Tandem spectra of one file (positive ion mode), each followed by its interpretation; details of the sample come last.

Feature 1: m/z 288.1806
101.0598 18 C5H9O2+
109.0650 16 C7H9O+
111.0442 12 C6H7O2+
121.1014 7
123.0806 7
123.1170 4 C9H15+
127.0756 28 C7H11O2+
139.1121 14 C9H15O+
157.1224 5 C9H17O2+
167.1069 13 C10H15O2+
169.0861 100 C9H13O3+
185.1176 7 C10H17O3+
227.1279 23 C12H19O4+ (C2H7NO lost)
273.1333 7
Assignment: Ion C14H26NO5+, likely [M+NH4]+ of C14H22O5; structure open. Retention 2.4 min.

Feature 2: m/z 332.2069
74.0967 100 C4H12N+
97.0650 32 C6H9O+
99.0442 22 C5H7O2+
101.0600 31 C5H9O2+
109.0650 31 C7H9O+
111.0442 31 C6H7O2+
111.0808 18 C7H11O+
113.0600 24 C6H9O2+
123.0807 39
125.0600 17 C7H9O2+
127.0394 44 C6H7O3+
127.0757 21 C7H11O2+
131.0707 18 C6H11O3+
139.0759 20 C8H11O2+
153.0547 35 C8H9O3+
153.0913 18 C9H13O2+
155.0705 25 C8H11O3+
162.0551 21 C9H8NO2+
169.0862 71 C9H13O3+
191.1073 20
193.1231 17
195.1022 17
209.1176 18
269.1385 26 C14H21O5+ (C2H9NO lost)
279.1230 19
281.1389 29
315.1441 18
332.2075 65 C16H30NO6+ (precursor)
Assignment: Best ion formula, uncertain: C16H30NO6+. A better scan would help confirm this. Retention 2.3 min.

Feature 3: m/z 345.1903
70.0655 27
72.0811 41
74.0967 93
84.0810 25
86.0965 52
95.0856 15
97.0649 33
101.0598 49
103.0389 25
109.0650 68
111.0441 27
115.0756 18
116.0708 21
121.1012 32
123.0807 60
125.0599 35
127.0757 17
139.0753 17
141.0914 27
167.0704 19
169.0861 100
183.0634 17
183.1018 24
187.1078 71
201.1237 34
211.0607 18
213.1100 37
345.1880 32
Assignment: By mass alone: 141.0914 C8H13O2+, 127.0757 C7H11O2+, 125.0599 C7H9O2+, 116.0708 C5H10NO2+, 115.0756 C6H11O2+, 111.0441 C6H7O2+, 109.0650 C7H9O+, 103.0389 C4H7O3+, 101.0598 C5H9O2+, 97.0649 C6H9O+, 95.0856 C7H11+, 86.0965 C5H12N+, 84.0810 C5H10N+, 74.0967 C4H12N+, 72.0811 C4H10N+, 70.0655 C4H8N+. Commonly read as 86.0965 (leucine or isoleucine immonium), 84.0810 (lysine or pipecolate immonium), 70.0655 (proline immonium), though other structures fit. Formula: undetermined. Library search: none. Retention 2.4 min.

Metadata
Sample origin: Mus musculus
Acquired on: Q Exactive
Material: feces
Treatment: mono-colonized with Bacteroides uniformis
Title: Mono-Colonized GF Reporter Mice
Tags: Germ-free, Mouse
Accession: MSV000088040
